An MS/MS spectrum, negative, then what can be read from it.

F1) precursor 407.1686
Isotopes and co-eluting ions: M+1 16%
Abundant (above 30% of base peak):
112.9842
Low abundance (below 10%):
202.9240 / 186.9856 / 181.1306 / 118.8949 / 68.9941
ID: Composition C19H26F3O6-; not identified further. This ion alone may not settle the call. It comes off at 15.1 min. Collision energy 21.5.

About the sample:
Source: Solanum lycopersicum
Instrument: Thermo Q Exactive Plus Orbitrap
Study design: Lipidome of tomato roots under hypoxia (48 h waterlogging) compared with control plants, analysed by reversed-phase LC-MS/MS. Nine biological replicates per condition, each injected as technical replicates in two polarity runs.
Treatment: control (no waterlogging)
Extract: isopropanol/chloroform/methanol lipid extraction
Strain: Moneymaker
Method: C30 reversed phase, negative mode
Material: roots
Study: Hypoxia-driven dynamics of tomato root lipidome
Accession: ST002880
